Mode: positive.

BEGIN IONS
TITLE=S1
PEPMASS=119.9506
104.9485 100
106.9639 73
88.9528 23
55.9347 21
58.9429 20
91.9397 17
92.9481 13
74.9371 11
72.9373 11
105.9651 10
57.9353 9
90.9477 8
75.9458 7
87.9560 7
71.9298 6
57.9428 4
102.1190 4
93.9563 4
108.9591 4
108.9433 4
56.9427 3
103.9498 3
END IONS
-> Likely inorganic or metal-containing ion. The spectrum may be mixed. RT = 676 s CE 32.

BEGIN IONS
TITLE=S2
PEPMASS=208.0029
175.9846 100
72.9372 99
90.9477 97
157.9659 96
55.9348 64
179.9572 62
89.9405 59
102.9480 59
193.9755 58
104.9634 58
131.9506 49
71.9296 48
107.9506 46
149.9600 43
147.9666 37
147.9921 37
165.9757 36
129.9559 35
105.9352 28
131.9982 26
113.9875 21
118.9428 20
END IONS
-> Likely inorganic or metal-containing ion. RT = 676 s CE 32.

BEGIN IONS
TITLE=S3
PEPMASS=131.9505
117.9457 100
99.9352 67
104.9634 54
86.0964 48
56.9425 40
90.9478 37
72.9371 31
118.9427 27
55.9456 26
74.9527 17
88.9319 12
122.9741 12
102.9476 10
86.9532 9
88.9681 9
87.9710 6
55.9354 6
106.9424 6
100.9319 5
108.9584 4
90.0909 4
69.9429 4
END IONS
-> Likely inorganic or metal-containing ion. The spectrum may be mixed. RT = 677 s CE 32.

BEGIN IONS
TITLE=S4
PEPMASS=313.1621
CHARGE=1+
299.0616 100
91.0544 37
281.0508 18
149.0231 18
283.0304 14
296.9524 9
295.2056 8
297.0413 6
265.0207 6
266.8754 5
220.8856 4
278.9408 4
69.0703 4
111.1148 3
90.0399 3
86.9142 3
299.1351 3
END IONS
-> Small ions: 91.0544 C7H7+. Possible markers: 91.0544 (benzyl or tropylium). Formula: undetermined. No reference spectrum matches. The spectrum may be mixed. RT = 677 s CE 32.

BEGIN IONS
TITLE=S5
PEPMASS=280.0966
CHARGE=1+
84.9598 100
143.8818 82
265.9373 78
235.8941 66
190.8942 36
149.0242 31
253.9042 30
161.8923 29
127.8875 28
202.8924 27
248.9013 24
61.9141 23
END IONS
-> Likely iron adduct ion: FeC10H24O5+. A better scan would help confirm this. The spectrum may be mixed. RT = 677 s CE 32.

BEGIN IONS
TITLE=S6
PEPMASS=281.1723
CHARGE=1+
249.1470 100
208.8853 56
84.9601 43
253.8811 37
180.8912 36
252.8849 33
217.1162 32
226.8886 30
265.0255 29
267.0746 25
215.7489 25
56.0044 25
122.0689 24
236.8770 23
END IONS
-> Best ion formula, uncertain: C14H26NaO4+. The call may need more than this one scan. Some main peaks are unassigned, so the spectrum may be mixed. RT = 677 s CE 32.

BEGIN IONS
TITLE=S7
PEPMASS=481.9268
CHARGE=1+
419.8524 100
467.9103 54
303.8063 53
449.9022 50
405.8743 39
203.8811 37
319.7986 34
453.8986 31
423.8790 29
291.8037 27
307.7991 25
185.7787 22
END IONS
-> Likely inorganic or metal-containing ion. RT = 678 s CE 32.

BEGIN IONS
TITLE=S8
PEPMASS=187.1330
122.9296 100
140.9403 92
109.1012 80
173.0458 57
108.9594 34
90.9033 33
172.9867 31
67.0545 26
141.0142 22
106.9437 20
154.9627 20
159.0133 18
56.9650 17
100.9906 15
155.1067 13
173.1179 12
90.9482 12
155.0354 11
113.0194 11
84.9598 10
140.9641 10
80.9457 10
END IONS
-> Best ion formula, uncertain: C10H19O3+. Another ion of the same compound would help confirm this. Some main peaks are unassigned, so the spectrum may be mixed. The spectrum may be mixed. RT = 678 s CE 32.

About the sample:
Source: Homo sapiens
Instrument: Thermo Q Exactive HF-X Orbitrap
Sample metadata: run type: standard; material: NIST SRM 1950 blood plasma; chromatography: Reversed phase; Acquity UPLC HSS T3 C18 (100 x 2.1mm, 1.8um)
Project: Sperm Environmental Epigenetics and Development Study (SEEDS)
